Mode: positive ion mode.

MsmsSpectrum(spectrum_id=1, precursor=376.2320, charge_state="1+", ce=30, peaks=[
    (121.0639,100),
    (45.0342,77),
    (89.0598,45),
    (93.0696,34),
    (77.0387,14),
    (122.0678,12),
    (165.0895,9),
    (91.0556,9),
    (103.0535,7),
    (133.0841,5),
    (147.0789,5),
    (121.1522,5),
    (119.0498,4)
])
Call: Small ions: 93.0696 C7H9+, 89.0598 C4H9O2+, 77.0387 C6H5+. RT = 5.6 min

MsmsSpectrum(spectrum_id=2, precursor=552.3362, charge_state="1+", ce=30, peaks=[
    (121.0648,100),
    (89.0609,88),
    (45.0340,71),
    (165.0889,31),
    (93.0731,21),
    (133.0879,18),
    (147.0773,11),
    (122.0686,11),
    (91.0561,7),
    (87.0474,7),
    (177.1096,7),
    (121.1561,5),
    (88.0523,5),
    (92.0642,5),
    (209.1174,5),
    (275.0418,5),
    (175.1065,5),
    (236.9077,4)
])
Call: Small ions: 121.0648 C8H9O+, 45.0340 C2H5O+. RT = 5.6 min

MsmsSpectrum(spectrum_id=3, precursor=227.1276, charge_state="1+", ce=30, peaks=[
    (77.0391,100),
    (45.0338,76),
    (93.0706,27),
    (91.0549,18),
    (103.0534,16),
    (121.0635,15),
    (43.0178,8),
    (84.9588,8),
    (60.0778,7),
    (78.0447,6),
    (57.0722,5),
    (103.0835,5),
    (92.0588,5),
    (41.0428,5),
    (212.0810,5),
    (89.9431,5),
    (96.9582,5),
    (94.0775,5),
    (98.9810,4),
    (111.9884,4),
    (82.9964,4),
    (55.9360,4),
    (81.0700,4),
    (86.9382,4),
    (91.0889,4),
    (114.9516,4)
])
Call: Best ion formula, uncertain: C12H19O4+. RT = 5.5 min.
Peaks: m/z 43.0178 C2H3O+ | m/z 45.0338 C2H5O+ | m/z 77.0391 C6H5+ | m/z 81.0700 C6H9+ | m/z 91.0549 C7H7+ | m/z 93.0706 C7H9+ | m/z 103.0534 C8H7+

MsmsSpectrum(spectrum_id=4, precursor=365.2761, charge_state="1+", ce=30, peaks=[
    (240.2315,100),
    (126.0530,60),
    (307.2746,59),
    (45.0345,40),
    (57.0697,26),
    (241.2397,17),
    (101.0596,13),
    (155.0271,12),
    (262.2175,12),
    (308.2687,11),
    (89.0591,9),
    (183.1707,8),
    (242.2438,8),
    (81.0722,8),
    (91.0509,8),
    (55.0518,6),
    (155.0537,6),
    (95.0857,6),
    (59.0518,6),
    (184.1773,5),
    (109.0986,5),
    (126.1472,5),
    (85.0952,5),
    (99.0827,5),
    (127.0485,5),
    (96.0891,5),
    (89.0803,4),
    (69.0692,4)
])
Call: [M+Na]+ of C19H38N2O3; probably Lauramidopropyl betaine, CCCCCCCCCCCC(=O)NCCC[N+](C)(C)CC(=O)[O-] or a near isomer. RT = 5.9 min.
Chance of each structure for C19H38N2O3 [M+Na]+: Lauramidopropyl betaine, CCCCCCCCCCCC(=O)NCCC[N+](C)(C)CC(=O)[O-] (0.78) | something else (0.22)
Peaks: m/z 45.0345 C2H5O+ | m/z 57.0697 C4H9+ | m/z 69.0692 C5H9+ | m/z 95.0857 C7H11+ | m/z 101.0596 C5H9O2+ | m/z 126.0530 C4H9NNaO2+ | m/z 127.0485 C3H8N2NaO2+ | m/z 240.2315 C15H30NO+ | m/z 262.2175 C17H28NO+ | m/z 307.2746 C19H35N2O+ loss of H3NaO2

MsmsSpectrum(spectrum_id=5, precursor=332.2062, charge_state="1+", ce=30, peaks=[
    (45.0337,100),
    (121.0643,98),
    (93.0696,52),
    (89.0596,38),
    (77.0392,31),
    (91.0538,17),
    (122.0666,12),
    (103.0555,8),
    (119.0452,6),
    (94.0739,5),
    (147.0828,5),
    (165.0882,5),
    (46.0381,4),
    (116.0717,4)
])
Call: Ranked ion formulas (unconfirmed): C16H30NO6+ (score 0.75, explains 54%). If C16H30NO6+: assigned ions: 121.0643 C8H9O+, 93.0696 C7H9+, 91.0538 C7H7+, 89.0596 C4H9O2+, 77.0392 C6H5+, 45.0337 C2H5O+. RT = 5.6 min

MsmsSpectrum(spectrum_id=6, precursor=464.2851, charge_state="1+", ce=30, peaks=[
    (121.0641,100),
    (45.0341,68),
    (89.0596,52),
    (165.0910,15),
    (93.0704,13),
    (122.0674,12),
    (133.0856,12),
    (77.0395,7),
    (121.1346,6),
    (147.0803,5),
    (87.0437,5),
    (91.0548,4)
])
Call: [M+NH4]+ of C22H38O9; best candidate, uncertain: OCCOCCOCCOCCOCCOCCOCCOCCOc1ccccc1. Likely class: Phenol ethers. RT = 5.6 min.
Chance of each structure for C22H38O9 [M+NH4]+: OCCOCCOCCOCCOCCOCCOCCOCCOc1ccccc1 (0.63) | something else (0.37)
Peaks: m/z 45.0341 C2H5O+ | m/z 77.0395 C6H5+ | m/z 87.0437 C4H7O2+ | m/z 89.0596 C4H9O2+ | m/z 91.0548 C7H7+ | m/z 93.0704 C7H9+ | m/z 121.0641 C8H9O+ | m/z 133.0856 C6H13O3+ | m/z 147.0803 C10H11O+ | m/z 165.0910 C10H13O2+

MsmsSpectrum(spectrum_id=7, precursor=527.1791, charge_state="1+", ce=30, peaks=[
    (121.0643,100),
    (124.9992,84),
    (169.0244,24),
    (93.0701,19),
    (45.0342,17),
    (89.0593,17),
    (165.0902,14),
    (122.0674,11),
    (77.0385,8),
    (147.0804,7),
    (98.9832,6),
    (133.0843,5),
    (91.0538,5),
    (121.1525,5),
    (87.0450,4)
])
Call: Small ions: 169.0244 C6H5N2O4+, 93.0701 C7H9+, 89.0593 C4H9O2+, 77.0385 C6H5+. RT = 5.2 min

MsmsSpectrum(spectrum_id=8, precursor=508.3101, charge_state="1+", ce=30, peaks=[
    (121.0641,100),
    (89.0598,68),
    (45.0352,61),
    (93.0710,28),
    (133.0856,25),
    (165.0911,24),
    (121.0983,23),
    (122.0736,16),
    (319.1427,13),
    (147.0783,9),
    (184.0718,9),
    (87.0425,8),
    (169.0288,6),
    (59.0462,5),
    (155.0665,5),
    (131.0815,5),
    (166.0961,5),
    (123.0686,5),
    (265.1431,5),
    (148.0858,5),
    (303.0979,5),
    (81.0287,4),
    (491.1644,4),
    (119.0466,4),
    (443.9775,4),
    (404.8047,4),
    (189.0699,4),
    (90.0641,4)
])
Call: Likely OCCOCCOCCOCCOCCOCCOCCOCCOCCOc1ccccc1 (C24H42O10, [M+NH4]+). Likely class: Phenol ethers. This scan alone may not settle the call. RT = 5.7 min.
Chance of each structure for C24H42O10 [M+NH4]+: OCCOCCOCCOCCOCCOCCOCCOCCOCCOc1ccccc1 (0.72) | something else (0.28)
Peaks: m/z 89.0598 C4H9O2+ (piece *CCOCCO) | m/z 121.0641 C8H9O+ (piece *CCOc1ccccc1) | m/z 122.0736 C8H10O+• | m/z 133.0856 C6H13O3+ (piece *CCOCCOCCO) | m/z 165.0911 C10H13O2+ (piece *CCOCCOc1ccccc1) | m/z 189.0699 C15H9+ | m/z 265.1431 C15H21O4+

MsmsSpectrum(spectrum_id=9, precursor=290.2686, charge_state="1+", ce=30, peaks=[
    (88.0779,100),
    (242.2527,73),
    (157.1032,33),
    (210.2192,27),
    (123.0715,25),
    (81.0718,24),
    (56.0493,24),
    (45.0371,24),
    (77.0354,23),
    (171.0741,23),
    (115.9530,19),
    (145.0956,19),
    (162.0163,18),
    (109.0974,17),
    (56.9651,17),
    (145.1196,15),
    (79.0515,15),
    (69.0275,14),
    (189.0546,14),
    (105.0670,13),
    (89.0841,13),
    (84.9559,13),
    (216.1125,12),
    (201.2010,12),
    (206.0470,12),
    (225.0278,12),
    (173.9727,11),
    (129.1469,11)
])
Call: Best ion formula, uncertain: C16H36NO3+. The call may need more than this one scan. Much of the strong signal is not assigned to this ion. RT = 5.8 min

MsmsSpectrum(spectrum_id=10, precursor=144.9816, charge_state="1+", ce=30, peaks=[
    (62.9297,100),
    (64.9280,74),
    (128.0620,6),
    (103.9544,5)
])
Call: Likely inorganic or metal-containing ion. RT = 5.7 min

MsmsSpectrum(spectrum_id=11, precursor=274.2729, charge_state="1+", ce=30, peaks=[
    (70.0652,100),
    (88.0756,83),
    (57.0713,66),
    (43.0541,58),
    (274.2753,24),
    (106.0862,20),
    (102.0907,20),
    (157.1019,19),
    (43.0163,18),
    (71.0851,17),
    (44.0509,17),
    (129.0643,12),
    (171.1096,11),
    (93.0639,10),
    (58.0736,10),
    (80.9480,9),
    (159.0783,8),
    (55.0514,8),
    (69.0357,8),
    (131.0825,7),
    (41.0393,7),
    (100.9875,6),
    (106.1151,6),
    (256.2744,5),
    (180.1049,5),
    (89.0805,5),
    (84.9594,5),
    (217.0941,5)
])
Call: Tentatively Lauryldiethanolamine, CCCCCCCCCCCCN(CCO)CCO or a related isomer (C16H35NO2, [M+H]+). RT = 5.7 min.
Chance of each structure: Lauryldiethanolamine, CCCCCCCCCCCCN(CCO)CCO as [M+H]+ (0.58) | Palmitic acid, CCCCCCCCCCCCCCCC(=O)O as [M+NH4]+ (0.25) | something else (0.17)
Peaks: m/z 41.0393 C3H5+ | m/z 43.0541 C3H7+ | m/z 70.0652 C4H8N+ | m/z 71.0851 C5H11+ | m/z 88.0756 C4H10NO+ | m/z 102.0907 C5H12NO+ | m/z 106.0862 C4H12NO2+ | m/z 274.2753 C16H36NO2+ (precursor)

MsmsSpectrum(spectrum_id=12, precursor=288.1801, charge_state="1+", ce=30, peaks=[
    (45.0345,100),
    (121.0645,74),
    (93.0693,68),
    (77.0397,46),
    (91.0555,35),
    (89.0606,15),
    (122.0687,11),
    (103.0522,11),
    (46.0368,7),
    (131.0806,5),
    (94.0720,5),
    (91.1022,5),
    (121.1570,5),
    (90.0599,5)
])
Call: Best ion formula, uncertain: C14H26NO5+. The call may need more than this one scan. RT = 5.5 min

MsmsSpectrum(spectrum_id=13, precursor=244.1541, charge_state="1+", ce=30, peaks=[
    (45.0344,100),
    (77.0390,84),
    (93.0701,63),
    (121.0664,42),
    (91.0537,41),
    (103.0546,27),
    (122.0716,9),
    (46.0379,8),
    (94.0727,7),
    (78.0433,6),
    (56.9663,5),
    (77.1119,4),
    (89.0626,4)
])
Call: Best ion formula, uncertain: C12H22NO4+. This ion alone may not settle the call. RT = 5.5 min.
Peaks: m/z 45.0344 C2H5O+ | m/z 77.0390 C6H5+ | m/z 91.0537 C7H7+ | m/z 93.0701 C7H9+ | m/z 103.0546 C8H7+

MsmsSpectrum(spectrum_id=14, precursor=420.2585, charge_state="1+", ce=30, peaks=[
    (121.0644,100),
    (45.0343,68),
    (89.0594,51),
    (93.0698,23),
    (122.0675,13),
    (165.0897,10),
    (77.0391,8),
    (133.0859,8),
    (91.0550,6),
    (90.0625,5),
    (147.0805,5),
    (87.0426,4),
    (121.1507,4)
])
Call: Likely OCCOCCOCCOCCOCCOCCOCCOc1ccccc1 (C20H34O8, [M+NH4]+). Likely class: Phenol ethers. RT = 5.6 min.
Chance of each structure for C20H34O8 [M+NH4]+: OCCOCCOCCOCCOCCOCCOCCOc1ccccc1 (0.73) | something else (0.27)
Peaks: m/z 45.0343 C2H5O+ | m/z 77.0391 C6H5+ phenyl | m/z 89.0594 C4H9O2+ (piece *CCOCCO) | m/z 91.0550 C7H7+ | m/z 93.0698 C7H9+ | m/z 121.0644 C8H9O+ (piece *CCOc1ccccc1) | m/z 133.0859 C6H13O3+ (piece *CCOCCOCCO) | m/z 147.0805 C10H11O+

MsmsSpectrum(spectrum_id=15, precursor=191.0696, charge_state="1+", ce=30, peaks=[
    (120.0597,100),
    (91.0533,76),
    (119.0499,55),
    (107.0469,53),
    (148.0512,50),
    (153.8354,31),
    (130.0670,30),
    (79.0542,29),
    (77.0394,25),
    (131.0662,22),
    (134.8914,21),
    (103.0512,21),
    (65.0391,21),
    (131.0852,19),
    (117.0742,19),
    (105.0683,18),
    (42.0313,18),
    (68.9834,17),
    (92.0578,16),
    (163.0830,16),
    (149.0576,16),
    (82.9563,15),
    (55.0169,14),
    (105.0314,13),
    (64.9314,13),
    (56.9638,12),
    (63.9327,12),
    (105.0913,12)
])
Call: Best ion formula, uncertain: C11H11O3+. Much of the strong signal is not assigned to this ion. RT = 5.5 min

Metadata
MS platform: Agilent 6530 QTOF
Run type: pooled QC
Method: metabolomics, positive mode, reversed phase C18, Agilent 6530 QTOF
Sample metadata: material: Blood (serum); chromatography: Reversed phase; Agilent ZORBAX Eclipse Plus C18 (50 x 2.1mm,1.8um)
Project: A multi-omic census reveals obesity-associated microRNA miR-let-7 as novel instigator of adipose mitochondrial dysfunction and of intergenerational metabolic decline.
Repository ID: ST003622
